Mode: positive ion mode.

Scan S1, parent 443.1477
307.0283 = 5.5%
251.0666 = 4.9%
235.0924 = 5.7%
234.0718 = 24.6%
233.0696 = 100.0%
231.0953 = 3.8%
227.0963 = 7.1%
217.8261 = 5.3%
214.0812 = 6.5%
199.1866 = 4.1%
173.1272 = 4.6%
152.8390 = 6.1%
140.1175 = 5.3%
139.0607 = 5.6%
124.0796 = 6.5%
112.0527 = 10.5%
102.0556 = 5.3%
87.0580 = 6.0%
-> [2M+Na]+ of C13H10N2O, probably Pyocyanin, C[n+]1c2ccccc2nc2c([O-])cccc21. Class: Diazanaphthalenes. Another ion of the same compound would help confirm this. It comes off at 0.8 min.
Fragment ions: 139.0607 = C5H7N4O+; 102.0556 = C4H8NO2+

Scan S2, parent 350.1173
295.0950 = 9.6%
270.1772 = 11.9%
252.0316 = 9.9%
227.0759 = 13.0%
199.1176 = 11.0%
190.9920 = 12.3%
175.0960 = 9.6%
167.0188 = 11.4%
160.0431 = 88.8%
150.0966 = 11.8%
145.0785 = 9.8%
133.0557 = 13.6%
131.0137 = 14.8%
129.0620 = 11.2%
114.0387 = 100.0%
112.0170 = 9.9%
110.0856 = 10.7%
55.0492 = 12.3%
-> Best ion formula, uncertain: C16H20N3O4S+. Much of the strong signal is not assigned to this ion. It comes off at 3.4 min.

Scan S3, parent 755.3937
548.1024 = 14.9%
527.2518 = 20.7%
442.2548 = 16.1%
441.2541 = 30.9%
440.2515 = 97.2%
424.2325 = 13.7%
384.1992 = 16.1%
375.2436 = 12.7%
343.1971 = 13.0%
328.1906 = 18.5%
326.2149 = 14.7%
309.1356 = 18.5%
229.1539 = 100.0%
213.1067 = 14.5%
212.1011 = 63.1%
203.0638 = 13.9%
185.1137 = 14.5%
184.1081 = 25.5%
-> No formula scored well. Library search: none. It comes off at 3.6 min.

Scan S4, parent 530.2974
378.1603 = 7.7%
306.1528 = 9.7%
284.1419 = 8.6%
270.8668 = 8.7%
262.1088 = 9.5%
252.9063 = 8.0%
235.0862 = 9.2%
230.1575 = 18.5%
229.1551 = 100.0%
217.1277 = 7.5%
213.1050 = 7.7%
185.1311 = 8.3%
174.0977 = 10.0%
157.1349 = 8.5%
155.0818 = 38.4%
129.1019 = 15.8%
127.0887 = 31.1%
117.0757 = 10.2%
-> Best ion formula, uncertain: C27H40N5O6+. It comes off at 4.0 min.
Fragment ions: 284.1419 = C21H18N+; 235.0862 = C15H11N2O+; 229.1551 = C11H21N2O3+; 185.1311 = C14H17+; 174.0977 = C5H12N5O2+; 157.1349 = C8H17N2O+; 155.0818 = C7H11N2O2+; 129.1019 = C6H13N2O+
Structure candidates for C27H39N5O6 [M+H]+, most likely first: CCC(C)C(NC(=O)C1CCCN1C(=O)C(Cc1ccccc1)NC(=O)C1CCCN1C(=O)CN)C(=O)O 18%; CC(C)CC(NC(=O)C1CCCN1C(=O)C(Cc1ccccc1)NC(=O)C1CCCN1C(=O)CN)C(=O)O 11%; CC=C(NC(=O)C(C)N)C(=O)NC(Cc1ccccc1)C(=O)N1CCCC1C(=O)NC(CC(C)C)C(=O)O (in silico) 5%; something else 66%

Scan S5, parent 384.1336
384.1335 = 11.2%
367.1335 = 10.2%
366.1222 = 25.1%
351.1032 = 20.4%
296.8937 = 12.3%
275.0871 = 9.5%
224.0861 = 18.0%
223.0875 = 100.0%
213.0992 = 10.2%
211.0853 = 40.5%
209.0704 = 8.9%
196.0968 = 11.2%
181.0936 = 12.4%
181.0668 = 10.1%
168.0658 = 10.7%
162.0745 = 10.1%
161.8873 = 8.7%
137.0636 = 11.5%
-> Neutral losses: H2O to 366.1222. No formula scored well. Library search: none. It comes off at 4.0 min.

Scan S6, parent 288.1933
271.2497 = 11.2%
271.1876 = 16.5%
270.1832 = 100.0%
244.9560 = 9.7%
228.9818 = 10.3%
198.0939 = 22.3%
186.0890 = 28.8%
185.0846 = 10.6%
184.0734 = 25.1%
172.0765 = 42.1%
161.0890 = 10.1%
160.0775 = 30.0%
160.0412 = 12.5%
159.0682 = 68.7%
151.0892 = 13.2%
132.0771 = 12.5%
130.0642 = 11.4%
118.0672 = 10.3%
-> The ion is C18H26NO2+. This scan alone may not settle the call. It comes off at 5.2 min.
Fragment ions: 270.1832 = C18H24NO+ (loss of H2O); 172.0765 = C11H10NO+ (loss of C7H16O); 130.0642 = C9H8N+ (loss of C9H18O2)

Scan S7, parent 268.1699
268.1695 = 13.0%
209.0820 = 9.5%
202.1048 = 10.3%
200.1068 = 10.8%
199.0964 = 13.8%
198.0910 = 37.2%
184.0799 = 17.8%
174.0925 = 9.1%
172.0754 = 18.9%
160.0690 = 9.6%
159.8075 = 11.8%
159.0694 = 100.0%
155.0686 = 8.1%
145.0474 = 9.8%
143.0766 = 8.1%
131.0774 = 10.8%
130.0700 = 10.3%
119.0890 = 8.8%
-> Best ion formula, uncertain: C18H22NO+. This scan alone may not settle the call. It comes off at 5.4 min.

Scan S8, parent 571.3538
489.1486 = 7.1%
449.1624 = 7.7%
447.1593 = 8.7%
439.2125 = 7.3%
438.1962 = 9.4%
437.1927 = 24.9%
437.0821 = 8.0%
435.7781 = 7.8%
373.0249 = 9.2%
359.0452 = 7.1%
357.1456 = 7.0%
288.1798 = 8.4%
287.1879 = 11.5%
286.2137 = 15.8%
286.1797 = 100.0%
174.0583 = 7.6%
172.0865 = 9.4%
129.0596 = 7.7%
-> Best ion formula, uncertain: C36H47N2O4+. Another ion of the same compound would help confirm this. It comes off at 6.1 min.
Fragment ions: 357.1456 = C24H21O3+; 286.1797 = C18H24NO2+

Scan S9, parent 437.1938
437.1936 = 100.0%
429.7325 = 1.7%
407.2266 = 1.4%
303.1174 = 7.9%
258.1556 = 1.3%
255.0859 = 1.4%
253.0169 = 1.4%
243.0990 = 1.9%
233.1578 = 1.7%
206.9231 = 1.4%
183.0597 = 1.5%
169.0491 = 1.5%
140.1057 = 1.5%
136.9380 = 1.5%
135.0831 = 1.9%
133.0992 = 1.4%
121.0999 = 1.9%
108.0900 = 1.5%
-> Best ion formula, uncertain: C24H30NaO6+. It comes off at 6.1 min.

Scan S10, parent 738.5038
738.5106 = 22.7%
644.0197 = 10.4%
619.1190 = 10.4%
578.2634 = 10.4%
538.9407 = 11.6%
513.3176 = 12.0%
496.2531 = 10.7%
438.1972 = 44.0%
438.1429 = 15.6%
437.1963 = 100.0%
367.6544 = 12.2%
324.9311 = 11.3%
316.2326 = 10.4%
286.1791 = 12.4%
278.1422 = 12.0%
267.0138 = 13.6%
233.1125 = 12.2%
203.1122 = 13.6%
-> Best ion formula, uncertain: C41H73NO8P+. This scan alone may not settle the call. It comes off at 6.2 min.

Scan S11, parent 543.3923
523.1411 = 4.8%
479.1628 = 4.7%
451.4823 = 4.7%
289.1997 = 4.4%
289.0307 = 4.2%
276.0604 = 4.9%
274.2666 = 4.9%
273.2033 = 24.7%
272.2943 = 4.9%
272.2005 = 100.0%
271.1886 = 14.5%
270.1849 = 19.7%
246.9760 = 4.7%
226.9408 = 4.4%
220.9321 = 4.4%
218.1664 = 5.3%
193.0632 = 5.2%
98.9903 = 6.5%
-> Best ion formula, uncertain: C36H51N2O2+. This scan alone may not settle the call. It comes off at 6.3 min.
Fragment ions: 272.2943 = C17H38NO+; 272.2005 = C18H26NO+; 270.1849 = C18H24NO+

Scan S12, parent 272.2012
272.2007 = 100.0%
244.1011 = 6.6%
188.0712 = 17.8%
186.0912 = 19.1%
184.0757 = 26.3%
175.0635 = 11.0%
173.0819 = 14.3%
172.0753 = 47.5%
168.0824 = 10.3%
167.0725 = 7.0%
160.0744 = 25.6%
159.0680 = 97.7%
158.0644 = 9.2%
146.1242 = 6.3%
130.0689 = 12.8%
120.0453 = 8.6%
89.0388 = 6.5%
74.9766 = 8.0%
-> [M+H]+ of C18H25NO; probably 2-Nonylquinolin-4(1h)-One, CCCCCCCCCc1cc(=O)c2ccccc2[nH]1 or a near isomer. Class: Quinolines and derivatives. It comes off at 6.5 min.
Fragment ions: 272.2007 = C18H26NO+ precursor; 186.0912 = C12H12NO+ (loss of C6H14); 172.0753 = C11H10NO+ (loss of C7H16); 160.0744 = C10H10NO+ (loss of C8H16); 120.0453 = C7H6NO+ (loss of C11H20); 89.0388 = C7H5+ (loss of C11H21NO)
Structure candidates for C18H25NO [M+H]+, most likely first: 2-Nonylquinolin-4(1h)-One, CCCCCCCCCc1cc(=O)c2ccccc2[nH]1 43%; something else 57%

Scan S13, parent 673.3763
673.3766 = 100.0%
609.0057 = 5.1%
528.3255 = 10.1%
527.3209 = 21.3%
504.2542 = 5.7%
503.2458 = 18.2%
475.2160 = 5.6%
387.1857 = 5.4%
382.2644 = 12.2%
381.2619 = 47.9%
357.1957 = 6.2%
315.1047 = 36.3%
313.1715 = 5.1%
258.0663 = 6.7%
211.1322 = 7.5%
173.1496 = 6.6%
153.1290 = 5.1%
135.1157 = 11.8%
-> Best ion formula, uncertain: C32H58NaO13+. It comes off at 6.9 min.
Fragment ions: 673.3766 = C32H58NaO13+ precursor; 387.1857 = C15H31O11+; 315.1047 = C12H20NaO8+
Structure candidates for C32H58O13 [M+Na]+, most likely first: Rha-Rha-C10-C10, CCCCCCCC(CC(=O)O)OC(=O)CC(CCCCCCC)OC1OC(C)C(O)C(O)C1OC1OC(C)C(O)C(O)C1O 38%; CCCCCCCC(CC(=O)O)OC(=O)CC(CCCCCCC)OC1OC(C)C(O)C(OC2OC(C)C(O)C(O)C2O)C1O 5%; CC1OC(OC2C(OCCCCCCCCCC(=O)OCCCCCCCCCC(=O)O)OC(C)C(O)C2O)C(O)C(O)C1O 3%; something else 54%

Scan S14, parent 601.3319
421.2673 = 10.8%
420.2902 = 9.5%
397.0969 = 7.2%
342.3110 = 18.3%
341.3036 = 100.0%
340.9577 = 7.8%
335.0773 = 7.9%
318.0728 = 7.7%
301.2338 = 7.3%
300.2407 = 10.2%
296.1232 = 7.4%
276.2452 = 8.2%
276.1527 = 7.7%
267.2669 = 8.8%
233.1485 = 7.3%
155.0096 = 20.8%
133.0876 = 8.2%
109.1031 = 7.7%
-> Likely the lipid LPI 18:0 (C27H53O12P, [M+H]+). It comes off at 7.1 min.
Fragment ions: 341.3036 = C21H41O3+; 267.2669 = C18H35O+; 155.0096 = C3H8O5P+

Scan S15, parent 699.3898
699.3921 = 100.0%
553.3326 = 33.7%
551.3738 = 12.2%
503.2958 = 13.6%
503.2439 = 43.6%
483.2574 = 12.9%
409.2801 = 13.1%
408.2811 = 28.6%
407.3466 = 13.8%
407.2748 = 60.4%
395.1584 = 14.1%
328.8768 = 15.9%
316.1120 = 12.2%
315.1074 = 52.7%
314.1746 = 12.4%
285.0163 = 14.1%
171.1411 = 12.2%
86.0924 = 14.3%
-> Likely formula C34H60O13 ([M+Na]+, ion C34H60NaO13+). Class: Fatty Acyls. This scan alone may not settle the call. It comes off at 7.3 min.
Fragment ions: 699.3921 = C34H60NaO13+ precursor; 553.3326 = C28H50NaO9+ (loss of C6H10O4); 503.2958 = C27H44NaO7+ (loss of C7H16O6); 503.2439 = C22H40NaO11+ (loss of C12H20O2); 407.3466 = C24H48NaO3+; 407.2748 = C22H40NaO5+
Structure candidates for C34H60O13 [M+Na]+, most likely first: CCCCCCCC=CC(CC(=O)O)OC(=O)CC(CCCCCCC)OC1OC(C)C(O)C(O)C1OC1OC(C)C(O)C(O)C1O (in silico) 11%; something else 89%

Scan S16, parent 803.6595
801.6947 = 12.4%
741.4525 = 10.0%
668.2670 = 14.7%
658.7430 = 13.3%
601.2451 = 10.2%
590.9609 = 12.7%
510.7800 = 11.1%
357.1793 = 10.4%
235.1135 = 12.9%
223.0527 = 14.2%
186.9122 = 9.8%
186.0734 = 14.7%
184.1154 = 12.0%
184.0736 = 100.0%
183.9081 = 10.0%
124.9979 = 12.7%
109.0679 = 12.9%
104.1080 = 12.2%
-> The ion is C45H92N2O7P+. This scan alone may not settle the call. It comes off at 7.5 min.
Fragment ions: 235.1135 = C17H15O+; 184.0736 = C5H15NO4P+; 124.9979 = C4HN2O3+; 104.1080 = C5H14NO+

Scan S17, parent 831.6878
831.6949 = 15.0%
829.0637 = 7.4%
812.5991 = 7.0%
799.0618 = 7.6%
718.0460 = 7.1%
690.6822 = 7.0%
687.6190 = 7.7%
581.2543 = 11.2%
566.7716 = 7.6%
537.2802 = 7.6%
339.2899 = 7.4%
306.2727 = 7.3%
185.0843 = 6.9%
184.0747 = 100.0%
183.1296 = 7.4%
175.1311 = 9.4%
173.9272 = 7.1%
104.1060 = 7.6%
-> Best ion formula, uncertain: C47H96N2O7P+. This scan alone may not settle the call. It comes off at 7.7 min.
Fragment ions: 831.6949 = C47H96N2O7P+ precursor; 104.1060 = C5H14NO+

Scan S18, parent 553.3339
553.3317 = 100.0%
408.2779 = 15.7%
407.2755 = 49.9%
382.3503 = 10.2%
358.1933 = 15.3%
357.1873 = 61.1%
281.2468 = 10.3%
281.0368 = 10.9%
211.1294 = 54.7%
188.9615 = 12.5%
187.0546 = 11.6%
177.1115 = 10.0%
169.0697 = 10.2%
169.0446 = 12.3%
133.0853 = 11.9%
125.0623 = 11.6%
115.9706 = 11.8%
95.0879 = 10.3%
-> Likely formula C28H50O9 ([M+Na]+, ion C28H50NaO9+). Class: Fatty Acyls. This scan alone may not settle the call. It comes off at 7.8 min.
Fragment ions: 553.3317 = C28H50NaO9+ precursor; 407.2755 = C22H40NaO5+ (loss of C6H10O4); 357.1873 = C16H30NaO7+ (loss of C12H20O2); 211.1294 = C10H20NaO3+; 177.1115 = C8H17O4+; 169.0697 = C5H13O6+; 133.0853 = C6H13O3+
Structure candidates for C28H50O9 [M+Na]+, most likely first: CCCCCCC=CCC(CC(=O)OC(CCCCCCC)CC(=O)O)OC1OC(C)C(O)C(O)C1O 11%; CCCCCCCC=CC(CC(=O)O)OC(=O)CC(CCCCCCC)OC1OC(C)C(O)C(O)C1O (in silico) 10%; something else 79%

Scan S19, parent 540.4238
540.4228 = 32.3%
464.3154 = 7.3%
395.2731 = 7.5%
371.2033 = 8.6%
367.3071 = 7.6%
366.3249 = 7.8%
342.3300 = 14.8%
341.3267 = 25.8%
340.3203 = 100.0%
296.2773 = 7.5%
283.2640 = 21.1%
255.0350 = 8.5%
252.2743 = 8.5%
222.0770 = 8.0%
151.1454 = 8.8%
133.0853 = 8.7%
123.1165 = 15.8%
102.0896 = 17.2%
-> Best ion formula, uncertain: C31H58NO6+. This scan alone may not settle the call. It comes off at 7.8 min.
Fragment ions: 540.4228 = C31H58NO6+ precursor; 340.3203 = C21H42NO2+; 283.2640 = C18H35O2+; 222.0770 = C11H12NO4+; 123.1165 = C9H15+

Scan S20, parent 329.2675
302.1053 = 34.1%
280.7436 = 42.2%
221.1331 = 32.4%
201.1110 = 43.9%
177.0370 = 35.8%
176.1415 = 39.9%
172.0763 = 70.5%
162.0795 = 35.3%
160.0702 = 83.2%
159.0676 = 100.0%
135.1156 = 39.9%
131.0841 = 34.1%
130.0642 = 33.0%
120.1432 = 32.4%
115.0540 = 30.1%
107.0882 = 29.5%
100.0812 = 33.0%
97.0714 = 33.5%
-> Best ion formula, uncertain: C22H34NO+. What was isolated is the M+1 isotope of that ion. It comes off at 7.8 min.

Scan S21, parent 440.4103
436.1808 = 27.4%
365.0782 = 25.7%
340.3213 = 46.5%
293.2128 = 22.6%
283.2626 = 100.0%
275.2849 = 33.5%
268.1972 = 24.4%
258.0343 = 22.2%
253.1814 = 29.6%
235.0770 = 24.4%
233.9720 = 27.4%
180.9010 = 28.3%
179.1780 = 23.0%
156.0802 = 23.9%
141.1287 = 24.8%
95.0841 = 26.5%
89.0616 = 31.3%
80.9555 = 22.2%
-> Best ion formula, uncertain: C27H54NO3+. It comes off at 7.8 min.

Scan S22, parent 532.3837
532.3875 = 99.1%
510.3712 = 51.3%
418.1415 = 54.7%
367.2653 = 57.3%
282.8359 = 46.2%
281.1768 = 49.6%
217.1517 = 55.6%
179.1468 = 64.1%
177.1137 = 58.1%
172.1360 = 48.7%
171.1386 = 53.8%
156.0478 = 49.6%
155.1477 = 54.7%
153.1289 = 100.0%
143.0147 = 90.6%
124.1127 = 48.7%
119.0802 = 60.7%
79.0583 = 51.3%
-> Small ions: 124.1127 C8H14N+, 119.0802 C4H11N2O2+. No formula scored well. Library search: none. It comes off at 7.9 min.

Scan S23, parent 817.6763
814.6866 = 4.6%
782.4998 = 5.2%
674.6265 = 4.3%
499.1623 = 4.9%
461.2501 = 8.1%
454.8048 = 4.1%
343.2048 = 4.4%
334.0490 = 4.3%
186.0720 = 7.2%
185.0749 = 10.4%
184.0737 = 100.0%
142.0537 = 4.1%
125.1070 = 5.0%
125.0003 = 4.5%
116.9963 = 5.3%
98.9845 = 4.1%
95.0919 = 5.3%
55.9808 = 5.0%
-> Best ion formula, uncertain: C46H94N2O7P+. It comes off at 7.9 min.
Fragment ions: 184.0737 = C5H15NO4P+; 125.1070 = C7H13N2+; 125.0003 = C2H6O4P+; 98.9845 = H4O4P+

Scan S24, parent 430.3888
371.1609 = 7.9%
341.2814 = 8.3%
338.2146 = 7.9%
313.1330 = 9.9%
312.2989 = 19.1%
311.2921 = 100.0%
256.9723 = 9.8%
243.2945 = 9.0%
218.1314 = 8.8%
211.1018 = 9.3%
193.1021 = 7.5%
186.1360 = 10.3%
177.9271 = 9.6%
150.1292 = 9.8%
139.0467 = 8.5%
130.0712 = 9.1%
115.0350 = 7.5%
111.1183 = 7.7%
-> Best ion formula, uncertain: C25H52NO4+. It comes off at 8.0 min.
Fragment ions: 311.2921 = C20H39O2+ (loss of C5H13NO2)

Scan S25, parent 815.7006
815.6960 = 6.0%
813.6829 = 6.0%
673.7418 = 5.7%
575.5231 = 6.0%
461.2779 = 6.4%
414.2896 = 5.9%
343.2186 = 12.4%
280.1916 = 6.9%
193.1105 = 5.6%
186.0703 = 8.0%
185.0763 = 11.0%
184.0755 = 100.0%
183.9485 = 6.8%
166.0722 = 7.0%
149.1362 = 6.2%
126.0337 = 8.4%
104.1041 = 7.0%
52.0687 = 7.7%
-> Likely the lipid SM 42:1;O2 (C47H95N2O6P, [M+H]+). It comes off at 8.0 min.
Fragment ions: 815.6960 = C47H96N2O6P+ precursor; 280.1916 = C16H26NO3+; 184.0755 = C12H10NO+

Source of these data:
Study organism: Homo sapiens
Acquired on: maXis
Preparation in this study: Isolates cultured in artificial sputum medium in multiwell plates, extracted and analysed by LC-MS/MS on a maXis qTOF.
Material: culture
Medium: artificial sputum medium
Data set: CF Strains ASM Media
